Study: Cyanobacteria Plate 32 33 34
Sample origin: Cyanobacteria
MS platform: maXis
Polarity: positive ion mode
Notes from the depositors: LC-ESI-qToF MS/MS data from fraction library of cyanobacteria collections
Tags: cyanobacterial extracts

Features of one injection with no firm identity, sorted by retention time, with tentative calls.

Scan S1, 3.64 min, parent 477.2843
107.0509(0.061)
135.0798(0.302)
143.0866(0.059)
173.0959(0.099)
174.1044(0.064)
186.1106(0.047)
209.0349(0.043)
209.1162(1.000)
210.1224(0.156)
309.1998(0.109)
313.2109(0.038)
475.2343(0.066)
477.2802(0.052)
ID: [M+H]+ of C27H40O7, probably CCCCOCCOCC(O)COc1ccc(C(C)(C)c2ccc(OCC(O)CO)cc2)cc1. Likely class: Benzene and substituted derivatives. Estimated probability 0.72.
Possible structures for C27H40O7 [M+H]+ (probability): CCCCOCCOCC(O)COc1ccc(C(C)(C)c2ccc(OCC(O)CO)cc2)cc1, p=72%; not listed, p=28%
Fragment ions: 135.0798 C9H11O+; 173.0959 C12H13O+; 209.1162 C12H17O3+ (*C(C)(C)c1ccc(OCC(O)CO)cc1); 477.2802 C27H41O7+ precursor

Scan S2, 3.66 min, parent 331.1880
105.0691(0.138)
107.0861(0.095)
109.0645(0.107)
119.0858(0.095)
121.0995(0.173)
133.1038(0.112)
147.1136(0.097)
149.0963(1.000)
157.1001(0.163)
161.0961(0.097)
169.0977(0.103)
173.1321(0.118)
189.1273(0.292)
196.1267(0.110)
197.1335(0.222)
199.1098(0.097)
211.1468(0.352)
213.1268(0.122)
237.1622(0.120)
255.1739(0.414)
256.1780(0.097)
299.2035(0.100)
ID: Ion formula probably C20H27O4+. A better scan would help confirm this. Estimated probability 0.67.
Fragment ions: 105.0691 C8H9+; 107.0861 C8H11+; 109.0645 C7H9O+; 119.0858 C9H11+; 149.0963 C10H13O+; 157.1001 C12H13+; 161.0961 C11H13O+; 173.1321 C13H17+; 189.1273 C13H17O+; 197.1335 C15H17+; 211.1468 C16H19+; 213.1268 C15H17O+; 237.1622 C18H21+ (C2H6O4 lost); 255.1739 C18H23O+ (C2H4O3 lost)

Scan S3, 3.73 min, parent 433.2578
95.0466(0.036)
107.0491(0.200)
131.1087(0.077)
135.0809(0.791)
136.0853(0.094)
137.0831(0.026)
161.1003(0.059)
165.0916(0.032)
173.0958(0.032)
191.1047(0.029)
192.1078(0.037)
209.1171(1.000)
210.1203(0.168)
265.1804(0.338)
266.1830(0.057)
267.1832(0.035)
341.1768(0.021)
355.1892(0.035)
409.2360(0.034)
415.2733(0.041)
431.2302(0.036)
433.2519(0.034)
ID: [M+H]+ of C25H36O6; best candidate, uncertain: CCCCOCC(O)COc1ccc(C(C)(C)c2ccc(OCC(O)CO)cc2)cc1. Likely class: Benzene and substituted derivatives. Estimated probability 0.51.
Possible structures for C25H36O6 [M+H]+ (probability): CCCCOCC(O)COc1ccc(C(C)(C)c2ccc(OCC(O)CO)cc2)cc1, p=51%; CC(C)COCC(O)COc1ccc(C(C)(C)c2ccc(OCC(O)CO)cc2)cc1 (in silico), p=3%; not listed, p=46%
Fragment ions: 107.0491 C7H7O+; 135.0809 C9H11O+; 209.1171 C12H17O3+; 265.1804 C16H25O3+

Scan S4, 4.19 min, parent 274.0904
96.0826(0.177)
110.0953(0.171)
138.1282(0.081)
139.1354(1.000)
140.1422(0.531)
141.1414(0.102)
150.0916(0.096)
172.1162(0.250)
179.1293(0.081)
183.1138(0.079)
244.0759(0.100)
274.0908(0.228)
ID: No confident match or formula.

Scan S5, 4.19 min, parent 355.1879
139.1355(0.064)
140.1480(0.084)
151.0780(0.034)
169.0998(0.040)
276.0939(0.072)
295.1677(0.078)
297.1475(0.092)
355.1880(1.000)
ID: Ion formula C20H28NaO4+; adduct and structure open.

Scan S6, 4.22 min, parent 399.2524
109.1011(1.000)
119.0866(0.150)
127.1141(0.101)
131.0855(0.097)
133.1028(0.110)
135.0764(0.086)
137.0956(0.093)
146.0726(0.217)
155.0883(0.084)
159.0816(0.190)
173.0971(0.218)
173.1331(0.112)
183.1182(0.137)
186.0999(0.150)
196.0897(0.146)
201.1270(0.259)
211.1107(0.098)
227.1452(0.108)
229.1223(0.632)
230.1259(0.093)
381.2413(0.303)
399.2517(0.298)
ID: Ion C25H35O4+, likely [M+H]+ of C25H34O4; structure open. Likely class: Prenol lipids. Estimated probability 0.86.
Possible structures for C25H34O4 [M+H]+ (probability): Apo-12a(2)-fucoxanthinal, CC(C=O)=CC=CC=C(C)C=CC=C(C)C(=O)CC12OC1(C)CC(O)CC2(C)C, p=23%; CC(C=O)=CC=CC=C(C)C=CC=C(C)C(O)=CC(=O)C1(C)CC(O)CC1(C)C, p=18%; not listed, p=59%
Fragment ions: 109.1011 C8H13+; 131.0855 C10H11+; 137.0956 C9H13O+; 146.0726 C10H10O+•; 173.0971 C12H13O+; 173.1331 C13H17+; 201.1270 C14H17O+; 211.1107 C15H15O+; 229.1223 C15H17O2+; 381.2413 C25H33O3+ (H2O lost); 399.2517 C25H35O4+ precursor

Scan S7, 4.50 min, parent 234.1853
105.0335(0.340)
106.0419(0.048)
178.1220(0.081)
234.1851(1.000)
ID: [M+H]+ of C15H23NO; best candidate, uncertain: N,N-dibutylbenzamide, CCCCN(CCCC)C(=O)c1ccccc1. Likely class: Benzene and substituted derivatives. Estimated probability 0.50.
Possible structures for C15H23NO [M+H]+ (probability): N,N-dibutylbenzamide, CCCCN(CCCC)C(=O)c1ccccc1, p=50%; not listed, p=50%
Fragment ions: 105.0335 C7H5O+; 106.0419 C7H6O+•; 178.1220 C11H16NO+ (C4H8 lost); 234.1851 C15H24NO+ precursor

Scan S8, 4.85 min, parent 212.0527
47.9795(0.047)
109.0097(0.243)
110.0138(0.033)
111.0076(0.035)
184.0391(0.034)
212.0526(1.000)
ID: Ion formula C13H10NS+; adduct and structure open. A better scan would help confirm this. Estimated probability 0.98.
Fragment ions: 109.0097 C6H5S+; 212.0526 C13H10NS+ precursor

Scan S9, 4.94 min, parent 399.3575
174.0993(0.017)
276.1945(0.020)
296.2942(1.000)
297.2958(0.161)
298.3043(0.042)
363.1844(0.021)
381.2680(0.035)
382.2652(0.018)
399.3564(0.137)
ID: [M+H]+ of C23H46N2O3; probably pendecamaine, CCCCCCCCCCCCCCCC(=O)NCCC[N+](C)(C)CC(=O)[O-] or a near isomer. Likely class: Carboxylic acids and derivatives. Estimated probability 0.80.
Possible structures for C23H46N2O3 [M+H]+ (probability): pendecamaine, CCCCCCCCCCCCCCCC(=O)NCCC[N+](C)(C)CC(=O)[O-], p=80%; not listed, p=20%
Fragment ions: 296.2942 C19H38NO+; 399.3564 C23H47N2O3+ precursor

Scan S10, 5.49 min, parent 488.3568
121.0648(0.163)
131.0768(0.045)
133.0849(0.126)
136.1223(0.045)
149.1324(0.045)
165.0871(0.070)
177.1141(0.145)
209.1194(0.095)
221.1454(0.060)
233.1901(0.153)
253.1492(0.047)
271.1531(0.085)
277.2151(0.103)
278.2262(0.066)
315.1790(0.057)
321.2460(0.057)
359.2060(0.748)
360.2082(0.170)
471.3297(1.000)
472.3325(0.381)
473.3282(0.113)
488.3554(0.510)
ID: [M+NH4]+ of C26H46O7, probably CC(C)(C)CC(C)(C)c1ccc(OCCOCCOCCOCCOCCOCCO)cc1. Likely class: Benzene and substituted derivatives. Estimated probability 0.75.
Possible structures for C26H46O7 [M+NH4]+ (probability): CC(C)(C)CC(C)(C)c1ccc(OCCOCCOCCOCCOCCOCCO)cc1, p=75%; not listed, p=25%
Fragment ions: 121.0648 C8H9O+; 149.1324 C11H17+; 233.1901 C16H25O+ (*CCOc1ccc(C(C)(C)CC(C)(C)C)cc1); 271.1531 C14H23O5+; 315.1790 C16H27O6+; 359.2060 C18H31O7+ (*c1ccc(OCCOCCOCCOCCOCCOCCO)cc1); 471.3297 C26H47O7+ (NH3 lost); 488.3554 C26H50NO7+ precursor

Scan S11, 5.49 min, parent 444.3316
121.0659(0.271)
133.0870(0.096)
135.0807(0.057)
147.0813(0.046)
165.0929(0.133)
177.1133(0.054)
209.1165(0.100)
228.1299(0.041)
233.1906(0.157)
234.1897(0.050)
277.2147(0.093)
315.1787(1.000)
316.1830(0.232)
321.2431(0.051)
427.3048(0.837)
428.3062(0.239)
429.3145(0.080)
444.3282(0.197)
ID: Ion formula probably C24H46NO6+. A better scan would help confirm this. Estimated probability 0.77.
Fragment ions: 135.0807 C9H11O+; 147.0813 C10H11O+; 209.1165 C12H17O3+; 233.1906 C16H25O+; 315.1787 C16H27O6+; 427.3048 C24H43O6+ (NH3 lost); 444.3282 C24H46NO6+ precursor

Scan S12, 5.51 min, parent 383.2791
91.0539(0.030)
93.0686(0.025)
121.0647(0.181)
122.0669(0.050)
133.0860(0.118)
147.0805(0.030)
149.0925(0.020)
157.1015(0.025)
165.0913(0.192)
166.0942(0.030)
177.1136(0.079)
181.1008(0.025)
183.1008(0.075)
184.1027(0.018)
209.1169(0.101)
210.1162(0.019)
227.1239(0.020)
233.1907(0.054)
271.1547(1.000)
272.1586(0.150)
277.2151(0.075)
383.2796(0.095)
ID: [M+H]+ of C22H38O5; best candidate, uncertain: Triton X-45(n=4), CC(C)(C)CC(C)(C)c1ccc(OCCOCCOCCOCCO)cc1. Likely class: Benzene and substituted derivatives. Estimated probability 0.69.
Possible structures for C22H38O5 [M+H]+ (probability): Triton X-45(n=4), CC(C)(C)CC(C)(C)c1ccc(OCCOCCOCCOCCO)cc1, p=69%; CCCCCC(C)(C)c1ccc(OCCOCCOCCOCCO)cc1, p=4%; not listed, p=27%
Fragment ions: 121.0647 C8H9O+; 165.0913 C10H13O2+; 183.1008 C10H15O3+; 209.1169 C12H17O3+; 233.1907 C16H25O+; 271.1547 C14H23O5+; 277.2151 C18H29O2+; 383.2796 C22H39O5+ precursor

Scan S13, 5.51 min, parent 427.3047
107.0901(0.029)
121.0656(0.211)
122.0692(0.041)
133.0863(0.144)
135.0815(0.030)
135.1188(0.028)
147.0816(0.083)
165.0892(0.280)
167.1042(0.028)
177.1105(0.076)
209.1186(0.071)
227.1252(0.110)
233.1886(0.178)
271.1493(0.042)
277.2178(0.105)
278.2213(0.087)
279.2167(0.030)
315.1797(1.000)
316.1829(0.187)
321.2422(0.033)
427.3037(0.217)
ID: [M+H]+ of C24H42O6; best candidate, uncertain: CC(C)(C)CC(C)(C)c1ccc(OCCOCCOCCOCCOCCO)cc1. Likely class: Benzene and substituted derivatives. A better scan would help confirm this. Estimated probability 0.55.
Possible structures for C24H42O6 [M+H]+ (probability): CC(C)(C)CC(C)(C)c1ccc(OCCOCCOCCOCCOCCO)cc1, p=55%; CCCCCC(C)(C)c1ccc(OCCOCCOCCOCCOCCO)cc1, p=3%; not listed, p=42%
Fragment ions: 121.0656 C8H9O+; 233.1886 C16H25O+; 277.2178 C18H29O2+; 315.1797 C16H27O6+; 427.3037 C24H43O6+ precursor

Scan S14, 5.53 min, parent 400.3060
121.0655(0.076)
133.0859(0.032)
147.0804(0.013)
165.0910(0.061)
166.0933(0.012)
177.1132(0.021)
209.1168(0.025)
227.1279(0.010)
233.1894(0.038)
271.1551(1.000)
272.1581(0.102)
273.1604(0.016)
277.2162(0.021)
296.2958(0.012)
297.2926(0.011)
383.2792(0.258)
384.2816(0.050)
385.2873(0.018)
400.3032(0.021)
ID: [M+NH4]+ of C22H38O5; best candidate, uncertain: Triton X-45(n=4), CC(C)(C)CC(C)(C)c1ccc(OCCOCCOCCOCCO)cc1. Likely class: Benzene and substituted derivatives. Estimated probability 0.68.
Possible structures for C22H38O5 [M+NH4]+ (probability): Triton X-45(n=4), CC(C)(C)CC(C)(C)c1ccc(OCCOCCOCCOCCO)cc1, p=68%; CCCCCC(C)(C)c1ccc(OCCOCCOCCOCCO)cc1, p=3%; not listed, p=29%
Fragment ions: 121.0655 C8H9O+; 165.0910 C10H13O2+; 271.1551 C14H23O5+; 383.2792 C22H39O5+ (NH3 lost); 400.3032 C22H42NO5+ precursor

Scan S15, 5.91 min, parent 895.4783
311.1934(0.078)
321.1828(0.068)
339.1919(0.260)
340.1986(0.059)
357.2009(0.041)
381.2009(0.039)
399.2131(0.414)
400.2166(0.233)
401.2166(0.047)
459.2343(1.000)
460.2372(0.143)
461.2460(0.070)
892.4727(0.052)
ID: Ion formula probably C48H72NaO14+. Estimated probability 0.51.
Fragment ions: 339.1919 C20H28NaO3+; 357.2009 C20H30NaO4+

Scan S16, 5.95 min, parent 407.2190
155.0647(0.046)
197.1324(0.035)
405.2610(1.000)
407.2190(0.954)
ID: Ion formula probably C24H32NaO4+.

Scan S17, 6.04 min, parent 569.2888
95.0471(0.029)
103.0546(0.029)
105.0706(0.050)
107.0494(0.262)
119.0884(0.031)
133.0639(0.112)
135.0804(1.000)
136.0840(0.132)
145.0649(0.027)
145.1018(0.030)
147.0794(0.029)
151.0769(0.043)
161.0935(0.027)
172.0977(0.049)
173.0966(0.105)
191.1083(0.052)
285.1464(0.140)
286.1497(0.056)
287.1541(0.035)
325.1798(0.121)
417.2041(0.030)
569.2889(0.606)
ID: Tentatively CC(C)(c1ccc(O)cc1)c1ccc(OCC(O)COc2ccc(C(C)(C)c3ccc(OCC4CO4)cc3)cc2)cc1 or a related isomer (C36H40O6, [M+H]+). Likely class: Benzene and substituted derivatives. Estimated probability 0.51.
Possible structures for C36H40O6 [M+H]+ (probability): CC1(C)c2ccc(cc2)OCC(O)COc2ccc(cc2)C(C)(C)c2ccc(cc2)OCC(O)COc2ccc1cc2, p=30%; CC(C)(c1ccc(O)cc1)c1ccc(OCC(O)COc2ccc(C(C)(C)c3ccc(OCC4CO4)cc3)cc2)cc1, p=25%; not listed, p=45%
Fragment ions: 105.0706 C8H9+; 107.0494 C7H7O+; 133.0639 C9H9O+; 135.0804 C9H11O+; 173.0966 C12H13O+; 285.1464 C18H21O3+; 325.1798 C21H25O3+; 569.2889 C36H41O6+ precursor

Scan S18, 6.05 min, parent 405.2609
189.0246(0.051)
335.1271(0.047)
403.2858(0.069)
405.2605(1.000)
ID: Ion formula probably C22H38NaO5+. This ion alone may not settle the call.

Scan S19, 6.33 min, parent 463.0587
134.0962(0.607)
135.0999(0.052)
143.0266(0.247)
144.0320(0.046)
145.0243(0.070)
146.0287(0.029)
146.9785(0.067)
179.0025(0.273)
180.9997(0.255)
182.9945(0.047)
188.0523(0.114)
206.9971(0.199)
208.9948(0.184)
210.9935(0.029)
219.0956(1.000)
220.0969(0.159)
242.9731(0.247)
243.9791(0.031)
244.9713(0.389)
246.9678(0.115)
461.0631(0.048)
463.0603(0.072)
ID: Ion formula probably C20H24Cl3N2O2S+. The selected precursor is its M+2 isotope peak. Estimated probability 0.61.

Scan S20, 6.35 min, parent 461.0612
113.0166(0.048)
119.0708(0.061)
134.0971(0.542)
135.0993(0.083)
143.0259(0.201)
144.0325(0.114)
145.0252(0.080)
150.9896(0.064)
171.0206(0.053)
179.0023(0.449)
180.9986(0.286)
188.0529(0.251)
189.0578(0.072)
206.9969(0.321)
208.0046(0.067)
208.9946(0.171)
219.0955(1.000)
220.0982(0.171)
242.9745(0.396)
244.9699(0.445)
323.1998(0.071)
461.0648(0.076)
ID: [M+H]+ of C20H23Cl3N2O2S; best candidate, uncertain: Barbamide, COC(=CC(=O)N(C)C(Cc1ccccc1)c1nccs1)CC(C)C(Cl)(Cl)Cl. Estimated probability 0.55.
Possible structures for C20H23Cl3N2O2S [M+H]+ (probability): Barbamide, COC(=CC(=O)N(C)C(Cc1ccccc1)c1nccs1)CC(C)C(Cl)(Cl)Cl, p=55%; not listed, p=45%
Fragment ions: 113.0166 C4H5N2S+; 134.0971 C9H12N+; 143.0259 C7H8ClO+; 171.0206 C8H8ClO2+; 179.0023 C7H9Cl2O+; 188.0529 C11H10NS+; 244.9699 C9H7Cl2N2S+; 461.0648 C20H24Cl3N2O2S+ precursor

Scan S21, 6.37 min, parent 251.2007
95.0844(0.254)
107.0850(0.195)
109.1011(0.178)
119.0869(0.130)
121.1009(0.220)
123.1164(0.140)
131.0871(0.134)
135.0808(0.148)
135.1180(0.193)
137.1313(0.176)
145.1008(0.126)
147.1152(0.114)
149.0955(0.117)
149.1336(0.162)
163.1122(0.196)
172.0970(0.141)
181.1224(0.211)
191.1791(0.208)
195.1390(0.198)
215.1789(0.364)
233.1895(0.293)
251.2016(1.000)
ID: A weak lead: FA 16:3, C16H26O2, [M+H]+. Estimated probability 0.64.
Fragment ions: 95.0844 C7H11+; 107.0850 C8H11+; 109.1011 C8H13+; 121.1009 C9H13+; 123.1164 C9H15+; 135.0808 C9H11O+; 137.1313 C10H17+; 149.0955 C10H13O+; 163.1122 C11H15O+ (C5H12O lost); 181.1224 C11H17O2+ (C5H10 lost); 191.1791 C14H23+ (C2H4O2 lost); 195.1390 C12H19O2+ (C4H8 lost); 215.1789 C16H23+ (2 H2O lost); 233.1895 C16H25O+ (H2O lost); 251.2016 C16H27O2+ precursor

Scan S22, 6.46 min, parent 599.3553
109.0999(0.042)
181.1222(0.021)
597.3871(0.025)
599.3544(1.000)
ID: Ion formula C33H52NaO8+; adduct and structure open. This ion alone may not settle the call.
